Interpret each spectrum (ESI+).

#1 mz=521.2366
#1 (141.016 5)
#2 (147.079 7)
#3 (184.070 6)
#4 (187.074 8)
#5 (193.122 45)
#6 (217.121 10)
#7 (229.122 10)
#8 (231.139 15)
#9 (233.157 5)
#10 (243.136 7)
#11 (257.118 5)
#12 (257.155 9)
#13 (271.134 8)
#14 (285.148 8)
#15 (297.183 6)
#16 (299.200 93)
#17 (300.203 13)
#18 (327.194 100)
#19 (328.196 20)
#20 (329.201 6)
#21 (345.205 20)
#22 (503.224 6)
[M+H]+ of C27H36O10; a weak lead is CCCCCc1cc(O)c2c(c1)OC(C)(C)C1CCC(C(=O)OC3OC(C(=O)O)C(O)C(O)C3O)=CC21 or something close to it. Confidence 0.52. Eluted at 5.7 min.
Possible structures for C27H36O10 [M+H]+ (probability): CCCCCc1cc(O)c2c(c1)OC(C)(C)C1CCC(C(=O)OC3OC(C(=O)O)C(O)C(O)C3O)=CC21, p=0.52; something else, p=0.48
Peak formulas, by exact mass: 147.079 C10H11O+; 187.074 C12H11O2+; 193.122 C12H17O2+; 217.121 C14H17O2+; 229.122 C15H17O2+; 231.139 C15H19O2+; 243.136 C16H19O2+; 271.134 C17H19O3+; 285.148 C18H21O3+; 297.183 C20H25O2+; 299.200 C20H27O2+; 327.194 C21H27O3+; 345.205 C21H29O4+; 503.224 C27H35O9+ loss of H2O

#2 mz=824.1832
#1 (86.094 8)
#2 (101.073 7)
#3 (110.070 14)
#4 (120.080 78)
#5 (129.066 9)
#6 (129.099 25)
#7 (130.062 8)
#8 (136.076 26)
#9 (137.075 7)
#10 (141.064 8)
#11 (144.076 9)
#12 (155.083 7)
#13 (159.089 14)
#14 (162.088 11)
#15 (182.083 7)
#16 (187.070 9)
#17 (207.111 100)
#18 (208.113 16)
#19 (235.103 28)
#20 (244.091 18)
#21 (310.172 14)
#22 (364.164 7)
Low-mass fragments fit 136.076 C8H10NO+, 120.080 C8H10N+. Commonly read as 136.076 (tyrosine immonium), 120.080 (phenylalanine immonium), though other structures fit. Eluted at 5.1 min.

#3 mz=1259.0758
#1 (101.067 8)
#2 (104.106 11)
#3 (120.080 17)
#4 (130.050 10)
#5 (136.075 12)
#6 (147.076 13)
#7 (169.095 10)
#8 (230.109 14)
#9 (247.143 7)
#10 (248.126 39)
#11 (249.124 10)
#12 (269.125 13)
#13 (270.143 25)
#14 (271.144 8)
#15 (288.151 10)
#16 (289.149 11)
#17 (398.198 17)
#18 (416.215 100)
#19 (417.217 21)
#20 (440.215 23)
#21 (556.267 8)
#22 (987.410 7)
Low-mass fragments fit 130.050 C5H8NO3+, 104.106 C5H14NO+. Eluted at 6.0 min.

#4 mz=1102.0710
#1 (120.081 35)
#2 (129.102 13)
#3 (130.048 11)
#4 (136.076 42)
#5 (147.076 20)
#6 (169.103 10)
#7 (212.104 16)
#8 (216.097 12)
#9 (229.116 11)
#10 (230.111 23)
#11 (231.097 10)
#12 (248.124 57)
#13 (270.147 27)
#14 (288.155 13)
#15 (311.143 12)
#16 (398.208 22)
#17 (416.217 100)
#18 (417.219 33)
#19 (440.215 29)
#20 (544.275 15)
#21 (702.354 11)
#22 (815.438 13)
Low-mass fragments fit 136.076 C8H10NO+, 120.081 C8H10N+. Commonly read as 136.076 (tyrosine immonium), 120.081 (phenylalanine immonium), though other structures fit. Eluted at 5.8 min.

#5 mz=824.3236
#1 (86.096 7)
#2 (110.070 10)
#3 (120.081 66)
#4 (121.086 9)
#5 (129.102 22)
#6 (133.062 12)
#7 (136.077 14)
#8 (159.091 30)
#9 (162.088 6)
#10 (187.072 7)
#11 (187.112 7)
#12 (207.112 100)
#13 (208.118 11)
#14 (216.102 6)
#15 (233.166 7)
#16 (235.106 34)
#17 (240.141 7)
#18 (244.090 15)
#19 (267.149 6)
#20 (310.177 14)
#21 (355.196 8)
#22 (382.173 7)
Low-mass fragments fit 86.096 C5H12N+. Eluted at 5.4 min.

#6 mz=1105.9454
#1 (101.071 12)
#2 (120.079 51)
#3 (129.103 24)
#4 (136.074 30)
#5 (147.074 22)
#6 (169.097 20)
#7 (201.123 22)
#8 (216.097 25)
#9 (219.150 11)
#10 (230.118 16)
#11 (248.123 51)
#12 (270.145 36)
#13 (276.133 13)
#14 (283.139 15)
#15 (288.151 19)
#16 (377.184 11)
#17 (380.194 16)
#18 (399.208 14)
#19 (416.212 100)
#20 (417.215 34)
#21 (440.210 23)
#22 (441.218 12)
Low-mass fragments fit 129.103 C6H13N2O+, 101.071 C4H9N2O+. Eluted at 5.9 min.

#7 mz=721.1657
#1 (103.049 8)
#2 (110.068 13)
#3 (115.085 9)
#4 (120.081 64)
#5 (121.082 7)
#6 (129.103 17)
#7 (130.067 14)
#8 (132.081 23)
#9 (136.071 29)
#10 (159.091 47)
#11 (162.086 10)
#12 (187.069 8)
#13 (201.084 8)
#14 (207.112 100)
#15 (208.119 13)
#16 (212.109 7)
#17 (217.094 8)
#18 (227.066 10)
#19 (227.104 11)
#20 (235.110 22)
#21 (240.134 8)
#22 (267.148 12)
Low-mass fragments fit 132.081 C9H10N+, 120.081 C8H10N+, 103.049 C3H7N2O2+. Commonly read as 120.081 (phenylalanine immonium), though other structures fit. Eluted at 5.3 min.

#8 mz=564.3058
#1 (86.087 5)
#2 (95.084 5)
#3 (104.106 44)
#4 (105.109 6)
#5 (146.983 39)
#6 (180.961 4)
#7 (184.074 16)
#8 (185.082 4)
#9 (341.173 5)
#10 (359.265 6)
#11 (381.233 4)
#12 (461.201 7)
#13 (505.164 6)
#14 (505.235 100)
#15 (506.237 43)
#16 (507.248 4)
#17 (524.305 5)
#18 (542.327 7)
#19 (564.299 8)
Ion formula C28H48NNaO7P+; adduct and structure open. Likely class: Glycerophospholipids. Confidence 0.99. Eluted at 6.0 min.
Peak formulas, by exact mass: 95.084 C7H11+; 104.106 C5H14NO+; 146.983 C4H4O4P+; 184.074 C12H10NO+; 359.265 C18H41NaO3P+; 564.299 C28H48NNaO7P+ (precursor)

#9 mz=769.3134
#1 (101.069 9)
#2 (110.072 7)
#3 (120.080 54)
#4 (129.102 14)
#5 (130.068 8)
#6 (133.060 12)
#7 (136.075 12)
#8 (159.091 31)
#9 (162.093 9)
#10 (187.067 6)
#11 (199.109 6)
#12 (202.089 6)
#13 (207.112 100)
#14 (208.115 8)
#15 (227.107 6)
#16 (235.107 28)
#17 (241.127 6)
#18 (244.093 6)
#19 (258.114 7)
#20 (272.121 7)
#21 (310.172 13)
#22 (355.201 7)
Ion formula probably C35H45N8O12+. Confidence 0.53. Eluted at 5.1 min.
Possible structures for C35H44N8O12 [M+H]+ (probability): CC(O)C(NC(=O)C(CC(N)=O)NC(=O)C(CC(=O)O)NC(=O)C(Cc1ccccc1)NC(=O)C(N)CO)C(=O)NC(Cc1c[nH]c2ccccc12)C(=O)O (in silico), p=0.09; NCCC(NC(=O)C(CC(=O)O)NC(=O)C(Cc1ccccc1)NC(=O)C(N)CO)C(=O)NC(Cc1c[nH]c2ccccc12)C(=O)NC(CC(=O)O)C(=O)O (in silico), p=0.03; something else, p=0.88
Peak formulas, by exact mass: 120.080 C8H10N+; 129.102 C6H13N2O+; 133.060 C4H9N2O3+; 136.075 C8H10NO+; 159.091 C10H11N2+; 207.112 C11H15N2O2+; 227.107 C15H15O2+; 235.107 C12H15N2O3+; 310.172 C10H24N5O6+

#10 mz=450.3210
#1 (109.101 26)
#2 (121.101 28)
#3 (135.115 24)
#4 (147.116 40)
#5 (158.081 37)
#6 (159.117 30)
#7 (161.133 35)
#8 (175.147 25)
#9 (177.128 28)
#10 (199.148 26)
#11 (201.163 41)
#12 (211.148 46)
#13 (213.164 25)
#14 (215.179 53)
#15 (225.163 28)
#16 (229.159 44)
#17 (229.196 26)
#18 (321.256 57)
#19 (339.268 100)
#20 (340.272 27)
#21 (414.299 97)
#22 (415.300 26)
Likely Glycoursodeoxycholic acid, CC(CCC(=O)NCC(=O)O)C1CCC2C3C(O)CC4CC(O)CCC4(C)C3CCC12C (C26H43NO5, [M+H]+). Likely class: Steroids and steroid derivatives. Confidence 0.82. Eluted at 5.4 min.
Possible structures for C26H43NO5 [M+H]+ (probability): Glycoursodeoxycholic acid, CC(CCC(=O)NCC(=O)O)C1CCC2C3C(O)CC4CC(O)CCC4(C)C3CCC12C, p=0.82; glycodeoxycholic acid, CC(CCC(=O)NCC(=O)O)C1CCC2C3CCC4CC(O)CCC4(C)C3CC(O)C12C, p=0.03; something else, p=0.15
Peak formulas, by exact mass: 109.101 C8H13+; 121.101 C9H13+; 147.116 C11H15+; 158.081 C7H12NO3+ (piece *C(C)CCC(=O)NCC(=O)O); 159.117 C12H15+; 161.133 C12H17+; 175.147 C13H19+; 199.148 C15H19+; 201.163 C15H21+; 211.148 C16H19+; 213.164 C16H21+; 215.179 C16H23+; 225.163 C17H21+; 229.159 C16H21O+; 229.196 C17H25+; 321.256 C24H33+; 339.268 C24H35O+; 414.299 C26H40NO3+ loss of 2 H2O

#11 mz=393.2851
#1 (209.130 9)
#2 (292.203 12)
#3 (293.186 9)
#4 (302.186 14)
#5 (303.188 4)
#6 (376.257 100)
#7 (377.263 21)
[M+NH4]+ of C21H33N3O3; best candidate, uncertain: CC(C)(C)C(=O)Nc1cc(NC(=O)C(C)(C)C)cc(NC(=O)C(C)(C)C)c1. Likely class: Benzene and substituted derivatives. Confidence 0.67. Eluted at 5.5 min.
Possible structures for C21H33N3O3 [M+NH4]+ (probability): CC(C)(C)C(=O)Nc1cc(NC(=O)C(C)(C)C)cc(NC(=O)C(C)(C)C)c1, p=0.67; N-[3,5-bis(2-methylbutanoylamino)phenyl]-2-methylbutanamide, CCC(C)C(=O)Nc1cc(NC(=O)C(C)CC)cc(NC(=O)C(C)CC)c1, p=0.05; something else, p=0.28
Peak formulas, by exact mass: 293.186 C16H25N2O3+; 302.186 C19H26O3+•; 376.257 C21H34N3O3+ loss of NH3

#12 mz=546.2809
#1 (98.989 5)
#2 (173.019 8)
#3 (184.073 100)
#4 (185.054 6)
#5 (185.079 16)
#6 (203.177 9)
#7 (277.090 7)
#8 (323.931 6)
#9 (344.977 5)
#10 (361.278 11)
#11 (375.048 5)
Likely formula C26H44NO9P ([M+H]+, ion C26H45NO9P+). Likely class: Glycerophospholipids. This scan alone may not settle the call. Confidence 0.90. Eluted at 6.2 min.
Peak formulas, by exact mass: 184.073 C5H15NO4P+; 203.177 C15H23+

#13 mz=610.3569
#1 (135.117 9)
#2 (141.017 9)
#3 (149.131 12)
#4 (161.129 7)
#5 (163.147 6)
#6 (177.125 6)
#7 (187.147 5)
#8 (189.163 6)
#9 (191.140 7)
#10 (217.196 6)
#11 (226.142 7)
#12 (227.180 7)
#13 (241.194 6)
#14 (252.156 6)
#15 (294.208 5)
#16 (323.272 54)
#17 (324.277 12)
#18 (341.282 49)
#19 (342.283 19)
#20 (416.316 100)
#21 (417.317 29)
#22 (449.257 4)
[M+H]+ of C32H51NO10; a weak lead is CC(CCC(=O)NCC(=O)O)C1CCC2C3CCC4CC(OC5OC(C(=O)O)C(O)C(O)C5O)CCC4(C)C3CCC12C or something close to it. Likely class: Steroids and steroid derivatives. Confidence 0.57. Eluted at 5.2 min.
Possible structures for C32H51NO10 [M+H]+ (probability): CC(CCC(=O)NCC(=O)O)C1CCC2C3CCC4CC(OC5OC(C(=O)O)C(O)C(O)C5O)CCC4(C)C3CCC12C, p=0.57; something else, p=0.43
Peak formulas, by exact mass: 135.117 C10H15+; 141.017 C6H5O4+; 149.131 C11H17+; 163.147 C12H19+; 177.125 C12H17O+; 187.147 C14H19+; 189.163 C14H21+; 226.142 C12H20NO3+; 227.180 C17H23+; 241.194 C18H25+; 323.272 C24H35+; 341.282 C24H37O+; 416.316 C26H42NO3+

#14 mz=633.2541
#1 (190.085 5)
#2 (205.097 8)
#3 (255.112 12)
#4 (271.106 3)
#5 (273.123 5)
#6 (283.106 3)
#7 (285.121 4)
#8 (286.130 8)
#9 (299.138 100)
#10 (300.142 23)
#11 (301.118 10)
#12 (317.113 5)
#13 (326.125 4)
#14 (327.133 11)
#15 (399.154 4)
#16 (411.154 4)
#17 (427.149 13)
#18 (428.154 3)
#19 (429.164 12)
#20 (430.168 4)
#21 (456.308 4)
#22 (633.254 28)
Ion formula probably C33H37N4O9+. Confidence 0.66. Eluted at 5.2 min.
Peak formulas, by exact mass: 190.085 C11H12NO2+; 205.097 C11H13N2O2+; 255.112 C15H15N2O2+; 273.123 C15H17N2O3+; 285.121 C16H17N2O3+; 299.138 C17H19N2O3+; 301.118 C16H17N2O4+; 317.113 C16H17N2O5+; 327.133 C18H19N2O4+; 399.154 C21H23N2O6+; 427.149 C22H23N2O7+; 429.164 C22H25N2O7+; 633.254 C33H37N4O9+ (precursor)

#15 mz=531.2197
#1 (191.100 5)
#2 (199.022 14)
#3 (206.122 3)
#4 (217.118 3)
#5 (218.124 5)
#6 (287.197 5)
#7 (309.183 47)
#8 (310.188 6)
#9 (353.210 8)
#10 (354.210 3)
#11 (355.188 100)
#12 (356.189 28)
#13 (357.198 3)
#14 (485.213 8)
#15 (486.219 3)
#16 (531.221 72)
Likely formula C26H36O10 ([M+Na]+, ion C26H36NaO10+). Confidence 0.88. Eluted at 5.4 min.
Peak formulas, by exact mass: 287.197 C17H28NaO2+; 355.188 C20H28NaO4+; 485.213 C25H34NaO8+ loss of CH2O2; 531.221 C26H36NaO10+ (precursor)

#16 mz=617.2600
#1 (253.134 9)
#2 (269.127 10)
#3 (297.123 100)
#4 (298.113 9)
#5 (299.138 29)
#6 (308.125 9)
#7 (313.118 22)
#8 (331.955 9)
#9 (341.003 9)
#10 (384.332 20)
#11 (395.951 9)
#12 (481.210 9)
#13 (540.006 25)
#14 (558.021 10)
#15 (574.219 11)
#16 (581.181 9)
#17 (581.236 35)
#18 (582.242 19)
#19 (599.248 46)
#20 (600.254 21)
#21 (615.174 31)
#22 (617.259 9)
Ion formula probably C33H37N4O8+. Confidence 0.52. Eluted at 5.2 min.
Peak formulas, by exact mass: 253.134 C16H17N2O+; 269.127 C16H17N2O2+; 297.123 C17H17N2O3+; 299.138 C17H19N2O3+; 313.118 C17H17N2O4+; 481.210 C30H29N2O4+; 574.219 C31H32N3O8+ loss of C2H5N; 581.236 C33H33N4O6+ loss of 2 H2O; 582.242 C33H34N4O6+•; 599.248 C33H35N4O7+ loss of H2O; 617.259 C33H37N4O8+ (precursor)

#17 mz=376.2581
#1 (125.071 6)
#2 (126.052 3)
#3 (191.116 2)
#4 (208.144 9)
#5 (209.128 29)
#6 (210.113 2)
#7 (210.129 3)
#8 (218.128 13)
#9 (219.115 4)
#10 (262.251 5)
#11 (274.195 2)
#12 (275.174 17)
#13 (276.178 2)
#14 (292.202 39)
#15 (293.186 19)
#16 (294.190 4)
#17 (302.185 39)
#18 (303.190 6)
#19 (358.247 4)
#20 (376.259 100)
Likely CC(C)(C)C(=O)Nc1cc(NC(=O)C(C)(C)C)cc(NC(=O)C(C)(C)C)c1 (C21H33N3O3, [M+H]+). Likely class: Benzene and substituted derivatives. Confidence 0.71. Eluted at 5.5 min.
Possible structures for C21H33N3O3 [M+H]+ (probability): CC(C)(C)C(=O)Nc1cc(NC(=O)C(C)(C)C)cc(NC(=O)C(C)(C)C)c1, p=0.71; something else, p=0.29
Peak formulas, by exact mass: 125.071 C6H9N2O+; 191.116 C11H15N2O+; 208.144 C11H18N3O+; 209.128 C11H17N2O2+; 218.128 C12H16N3O+; 262.251 C18H32N+; 275.174 C16H23N2O2+ (piece *c1cc(NC(=O)C(C)(C)C)cc(NC(=O)C(C)(C)C)c1); 293.186 C16H25N2O3+ loss of C5H9N; 302.185 C17H24N3O2+ loss of C4H10O; 358.247 C21H32N3O2+ loss of H2O; 376.259 C21H34N3O3+ (precursor)

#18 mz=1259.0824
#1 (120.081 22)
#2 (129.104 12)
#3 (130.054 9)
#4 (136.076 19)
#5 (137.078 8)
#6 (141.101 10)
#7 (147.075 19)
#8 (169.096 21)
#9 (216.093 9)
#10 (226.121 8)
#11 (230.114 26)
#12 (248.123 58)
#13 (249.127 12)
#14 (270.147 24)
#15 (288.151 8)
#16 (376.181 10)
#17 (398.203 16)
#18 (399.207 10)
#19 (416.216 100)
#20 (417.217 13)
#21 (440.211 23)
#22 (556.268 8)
Low-mass fragments fit 147.075 C5H11N2O3+, 136.076 C8H10NO+, 120.081 C8H10N+. Commonly read as 136.076 (tyrosine immonium), 120.081 (phenylalanine immonium), though other structures fit. Eluted at 5.5 min.

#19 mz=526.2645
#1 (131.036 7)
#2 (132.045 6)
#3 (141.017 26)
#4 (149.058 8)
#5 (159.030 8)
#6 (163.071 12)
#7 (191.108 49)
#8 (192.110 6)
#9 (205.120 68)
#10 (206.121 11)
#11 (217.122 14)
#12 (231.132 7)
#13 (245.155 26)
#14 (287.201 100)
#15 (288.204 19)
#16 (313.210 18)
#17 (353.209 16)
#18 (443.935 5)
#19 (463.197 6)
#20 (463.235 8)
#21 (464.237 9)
Likely formula C26H36O10 ([M+NH4]+, ion C26H40NO10+). Likely class: Prenol lipids. Confidence 0.86. Eluted at 5.4 min.
Peak formulas, by exact mass: 141.017 C6H5O4+; 149.058 C9H9O2+; 205.120 C13H17O2+; 217.122 C14H17O2+; 287.201 C19H27O2+; 353.209 C23H29O3+; 463.197 C24H31O9+ loss of C2H9NO

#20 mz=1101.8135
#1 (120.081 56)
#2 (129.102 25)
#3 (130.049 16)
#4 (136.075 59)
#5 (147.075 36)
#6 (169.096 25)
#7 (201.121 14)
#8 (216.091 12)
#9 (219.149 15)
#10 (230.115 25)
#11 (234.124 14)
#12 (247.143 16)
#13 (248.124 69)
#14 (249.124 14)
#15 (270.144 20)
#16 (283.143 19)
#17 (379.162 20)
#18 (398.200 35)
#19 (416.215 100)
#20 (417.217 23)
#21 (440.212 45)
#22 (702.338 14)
Low-mass fragments fit 147.075 C5H11N2O3+, 130.049 C5H8NO3+, 120.081 C8H10N+. Commonly read as 120.081 (phenylalanine immonium), though other structures fit. Eluted at 5.8 min.

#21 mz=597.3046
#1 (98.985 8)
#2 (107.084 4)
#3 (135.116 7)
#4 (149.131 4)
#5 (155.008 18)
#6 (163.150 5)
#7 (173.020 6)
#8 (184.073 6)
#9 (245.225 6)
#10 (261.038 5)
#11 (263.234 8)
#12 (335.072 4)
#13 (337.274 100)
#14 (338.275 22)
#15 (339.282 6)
Tentatively the lipid LPI 18:2 (C27H49O12P, [M+H]+). Confidence 0.66. Eluted at 6.1 min.
Peak formulas, by exact mass: 98.985 H4O4P+; 135.116 C10H15+; 149.131 C11H17+; 173.020 C3H10O6P+; 245.225 C18H29+; 263.234 C18H31O+; 335.072 C9H20O11P+; 337.274 C21H37O3+

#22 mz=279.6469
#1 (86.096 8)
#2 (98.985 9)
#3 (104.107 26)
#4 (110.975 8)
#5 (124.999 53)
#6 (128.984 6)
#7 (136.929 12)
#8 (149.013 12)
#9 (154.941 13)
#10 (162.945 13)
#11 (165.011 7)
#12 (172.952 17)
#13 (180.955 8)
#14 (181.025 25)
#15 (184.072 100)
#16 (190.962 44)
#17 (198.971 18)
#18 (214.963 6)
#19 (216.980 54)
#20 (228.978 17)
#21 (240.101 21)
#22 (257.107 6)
No annotation. Eluted at 6.2 min.

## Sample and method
Organism or sample type: Homo sapiens
MS platform: maXis
This injection: material: plasma
Data set: S aureus infection biomarkers
Keywords: GNPS, Metabolomics, plasma, human
